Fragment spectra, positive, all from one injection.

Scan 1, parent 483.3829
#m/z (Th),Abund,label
52.9805,1.7,
62.9823,2.6,
89.0598,2.7,
104.1072,8.5,
115.0365,4.2,C3H8NaO3+
184.0738,2.7,
187.0367,20.1,C9H8NaO3+
331.9855,3.0,
341.0912,2.1,
483.3821,100.0,precursor
ID: Ion formula probably C30H52NaO3+. A better scan would help confirm this. Confidence 0.59. tR 7.8 min.

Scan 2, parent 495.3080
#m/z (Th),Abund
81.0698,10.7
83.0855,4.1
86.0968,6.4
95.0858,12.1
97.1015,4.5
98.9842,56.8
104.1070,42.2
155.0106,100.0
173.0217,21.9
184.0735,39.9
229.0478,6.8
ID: By mass alone: 104.1070 C5H14NO+, 95.0858 C7H11+, 86.0968 C5H12N+, 81.0698 C6H9+. Possible markers: 104.1070 (choline). tR 7.9 min.

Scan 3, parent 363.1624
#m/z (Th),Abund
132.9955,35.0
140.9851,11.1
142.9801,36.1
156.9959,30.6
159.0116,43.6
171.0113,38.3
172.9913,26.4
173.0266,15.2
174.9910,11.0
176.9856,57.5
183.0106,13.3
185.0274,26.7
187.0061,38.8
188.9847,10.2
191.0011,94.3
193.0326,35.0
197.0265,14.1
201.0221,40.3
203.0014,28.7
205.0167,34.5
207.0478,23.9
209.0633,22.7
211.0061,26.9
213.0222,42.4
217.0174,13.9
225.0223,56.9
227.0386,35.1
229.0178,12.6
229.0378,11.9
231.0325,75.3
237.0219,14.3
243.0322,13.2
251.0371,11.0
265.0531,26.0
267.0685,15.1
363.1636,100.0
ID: Candidate ion formulas, none certain: C20H25ClFN2O+ (86% of fragment height). tR 7.7 min.

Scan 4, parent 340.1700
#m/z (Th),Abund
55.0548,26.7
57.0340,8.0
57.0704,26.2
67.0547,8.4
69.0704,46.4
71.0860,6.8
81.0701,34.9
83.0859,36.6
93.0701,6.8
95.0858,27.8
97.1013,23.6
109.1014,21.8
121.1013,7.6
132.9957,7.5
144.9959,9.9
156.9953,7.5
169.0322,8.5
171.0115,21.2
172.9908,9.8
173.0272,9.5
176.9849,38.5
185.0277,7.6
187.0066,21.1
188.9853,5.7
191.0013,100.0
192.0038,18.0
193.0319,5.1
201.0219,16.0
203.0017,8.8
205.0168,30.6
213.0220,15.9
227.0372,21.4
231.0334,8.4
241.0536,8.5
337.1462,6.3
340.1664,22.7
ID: By mass alone: 121.1013 C9H13+, 109.1014 C8H13+, 97.1013 C7H13+, 95.0858 C7H11+, 93.0701 C7H9+, 83.0859 C6H11+, 81.0701 C6H9+, 71.0860 C5H11+, 69.0704 C5H9+, 67.0547 C5H7+, 57.0704 C4H9+, 57.0340 C3H5O+, 55.0548 C4H7+. tR 7.8 min.

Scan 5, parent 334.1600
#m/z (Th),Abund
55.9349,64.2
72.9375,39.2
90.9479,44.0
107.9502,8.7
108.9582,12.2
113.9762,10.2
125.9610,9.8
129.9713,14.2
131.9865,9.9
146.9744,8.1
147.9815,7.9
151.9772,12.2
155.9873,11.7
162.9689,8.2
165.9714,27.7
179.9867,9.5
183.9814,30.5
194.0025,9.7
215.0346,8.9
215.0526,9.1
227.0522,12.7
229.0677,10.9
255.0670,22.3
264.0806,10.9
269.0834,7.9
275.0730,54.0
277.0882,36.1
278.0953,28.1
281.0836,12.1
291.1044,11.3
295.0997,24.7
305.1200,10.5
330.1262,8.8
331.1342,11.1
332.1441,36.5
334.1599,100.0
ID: Reads as iron adduct ion (FeC15H33NOCl+). Confidence 0.90. tR 7.9 min.

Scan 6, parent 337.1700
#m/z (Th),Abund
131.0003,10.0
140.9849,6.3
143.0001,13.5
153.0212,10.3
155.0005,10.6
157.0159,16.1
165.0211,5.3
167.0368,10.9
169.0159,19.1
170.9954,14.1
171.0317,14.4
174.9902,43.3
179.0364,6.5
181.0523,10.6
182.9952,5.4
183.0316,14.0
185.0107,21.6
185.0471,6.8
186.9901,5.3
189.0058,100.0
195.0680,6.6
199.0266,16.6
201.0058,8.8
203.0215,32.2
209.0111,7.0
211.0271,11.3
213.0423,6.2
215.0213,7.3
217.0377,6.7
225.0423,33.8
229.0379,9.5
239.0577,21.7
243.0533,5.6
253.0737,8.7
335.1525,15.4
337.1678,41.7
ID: Reads as nickel adduct ion (NiC15H35O2S+). Confidence 0.66. tR 7.8 min.

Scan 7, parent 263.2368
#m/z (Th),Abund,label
55.0547,4.6,C4H7+
57.0705,13.5,C4H9+
67.0546,36.5,C5H7+
69.0703,16.3,C5H9+
71.0860,9.4,C5H11+
79.0545,8.2,C6H7+
81.0701,59.3,C6H9+
83.0858,13.1,C6H11+
91.0544,12.0,C7H7+
93.0701,15.6,C7H9+
95.0856,58.8,C7H11+
97.0647,3.1,C6H9O+
97.1013,3.5,C7H13+
99.0807,4.0,C6H11O+
105.0700,13.3,C8H9+
107.0854,18.1,C8H11+
109.1013,51.1,C8H13+
111.0806,3.1,C7H11O+
119.0859,14.1,C9H11+
121.1008,15.5,C9H13+
123.1167,18.8,C9H15+
133.1012,20.3,C10H13+
135.1167,18.7,C10H15+
137.1329,10.3,C10H17+
147.1170,13.9,C11H15+
149.1329,14.2,C11H17+
151.1481,4.8,C11H19+
161.1331,12.9,C12H17+
163.1485,5.0,C12H19+
165.1638,4.6,C12H21+ loss of C6H10O
175.1477,7.9,C13H19+ loss of C5H12O
177.1640,3.4,C13H21+ loss of C5H10O
189.1638,4.0,C14H21+ loss of C4H10O
191.1804,2.7,C14H23+ loss of C4H8O
245.2265,59.9,C18H29+ loss of H2O
263.2371,100.0,precursor
ID: Ion formula C18H31O+; adduct and structure open. Confidence 1.00. tR 7.8 min.

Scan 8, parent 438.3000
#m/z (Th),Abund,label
57.0704,19.3,C4H9+
69.0703,24.8,C5H9+
75.0445,9.0,C3H7O2+
81.0701,6.0,C6H9+
83.0858,16.7,C6H11+
97.1014,26.4,C7H13+
111.1174,6.2,C8H15+
113.0001,100.0,CH6O4P+
114.0037,4.2,
165.0911,4.3,C10H13O2+
169.0263,5.5,C4H10O5P+
266.2843,35.2,C18H36N+
284.2955,18.0,C18H38NO+
300.1111,4.6,
328.3950,4.4,
366.3381,4.5,
420.2878,5.3,C21H43NO5P+ loss of H2O
433.8930,4.2,
438.2951,33.0,precursor
ID: Tentatively the lipid LPE O-16:1 (C21H44NO6P, [M+H]+). A better scan would help confirm this. Confidence 0.51. tR 7.7 min.

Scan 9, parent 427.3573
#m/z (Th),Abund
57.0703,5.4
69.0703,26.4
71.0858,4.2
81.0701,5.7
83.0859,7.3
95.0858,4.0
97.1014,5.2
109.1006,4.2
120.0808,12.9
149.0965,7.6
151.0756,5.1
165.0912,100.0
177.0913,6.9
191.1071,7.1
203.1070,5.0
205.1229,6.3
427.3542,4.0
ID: Candidate ion formulas, none certain: C29H47O2+ (83% of fragment height). Assuming C29H47O2+: assigned ions: 205.1229 C13H17O2+, 203.1070 C13H15O2+, 191.1071 C12H15O2+, 177.0913 C11H13O2+, 165.0912 C10H13O2+, 151.0756 C9H11O2+, 149.0965 C10H13O+, 109.1006 C8H13+, 97.1014 C7H13+, 95.0858 C7H11+, 83.0859 C6H11+, 81.0701 C6H9+, 71.0858 C5H11+, 69.0703 C5H9+, 57.0703 C4H9+. tR 7.9 min.

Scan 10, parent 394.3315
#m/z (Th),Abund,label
68.9351,5.7,
86.0967,100.0,C5H12N+
95.0856,9.3,C7H11+
113.0001,6.6,
123.0440,36.6,C7H7O2+
132.1021,86.9,C6H14NO2+
312.8550,6.2,
318.0907,7.1,
335.1683,10.1,
361.2713,7.3,
ID: Probably FA 18:2 amide of leucine, C24H43NO3, as [M+H]+. Confidence 0.76. tR 7.8 min.

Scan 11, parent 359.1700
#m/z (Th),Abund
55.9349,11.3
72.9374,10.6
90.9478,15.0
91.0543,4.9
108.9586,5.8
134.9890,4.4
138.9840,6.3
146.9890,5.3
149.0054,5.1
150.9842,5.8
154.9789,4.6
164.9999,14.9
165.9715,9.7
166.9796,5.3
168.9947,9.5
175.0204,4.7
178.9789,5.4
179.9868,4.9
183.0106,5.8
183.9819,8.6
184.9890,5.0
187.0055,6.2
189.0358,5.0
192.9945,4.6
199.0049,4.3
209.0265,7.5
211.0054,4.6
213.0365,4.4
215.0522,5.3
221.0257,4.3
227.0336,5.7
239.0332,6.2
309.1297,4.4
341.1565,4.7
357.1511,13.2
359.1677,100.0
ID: Reads as iron adduct ion (FeC17H35O2S+). Confidence 0.84. tR 7.7 min.

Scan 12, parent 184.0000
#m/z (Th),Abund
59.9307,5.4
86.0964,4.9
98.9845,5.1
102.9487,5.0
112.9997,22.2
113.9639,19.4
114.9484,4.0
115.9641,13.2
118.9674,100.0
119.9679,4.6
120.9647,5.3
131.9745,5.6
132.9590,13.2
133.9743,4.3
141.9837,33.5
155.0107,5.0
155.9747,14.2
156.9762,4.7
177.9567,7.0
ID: Likely inorganic or metal-containing ion. Confidence 0.80. tR 7.9 min.

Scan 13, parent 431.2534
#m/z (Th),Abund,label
90.9659,7.3,
134.9820,9.2,CH5NaO4P+
151.0762,12.0,C9H11O2+
153.1246,7.8,C8H18NaO+
191.0076,10.6,C4H9NaO5P+
310.8115,6.7,
328.9317,7.0,
431.2532,100.0,precursor
ID: Likely formula C20H41O6P ([M+Na]+, ion C20H41NaO6P+). A better scan would help confirm this. Confidence 0.74. tR 7.9 min.
Ranked candidates for C20H41O6P [M+Na]+: 0.10 CCCCCCCCCCCCCCCC1OCC(COP(=O)(O)OC)O1 (in silico); 0.90 none of these

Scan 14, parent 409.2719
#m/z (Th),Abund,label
57.0340,10.6,C3H5O+
57.0704,6.2,C4H9+
69.0702,14.9,C5H9+
71.0859,4.6,C5H11+
83.0857,14.6,C6H11+
85.1012,4.0,C6H13+
95.0854,5.4,C7H11+
97.1012,14.2,C7H13+
111.1171,5.0,C8H15+
112.9999,88.3,CH6O4P+
169.0263,100.0,C4H10O5P+
ID: Likely formula C20H41O6P ([M+H]+, ion C20H42O6P+). Confidence 0.90. tR 7.9 min.
Ranked candidates for C20H41O6P [M+H]+: 0.19 CCCCCCCCCCCCCCCC1OCC(COP(=O)(O)OC)O1 (in silico); 0.81 none of these

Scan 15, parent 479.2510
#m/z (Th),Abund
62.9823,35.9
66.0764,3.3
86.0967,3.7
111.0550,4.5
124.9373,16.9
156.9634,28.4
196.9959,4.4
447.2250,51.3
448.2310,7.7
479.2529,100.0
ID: Mass differences fit CH4O to 447.2250. By mass alone: 111.0550 C5H7N2O+, 86.0967 C5H12N+. tR 7.7 min.

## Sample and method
Organism or sample type: Mus musculus
Instrument: Q Exactive
Preparation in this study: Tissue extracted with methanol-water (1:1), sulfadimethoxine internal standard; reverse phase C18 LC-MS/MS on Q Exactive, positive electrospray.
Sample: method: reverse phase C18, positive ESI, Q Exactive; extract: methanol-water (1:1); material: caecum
Project: ABX 3D Mouse Plates 1-16
MassIVE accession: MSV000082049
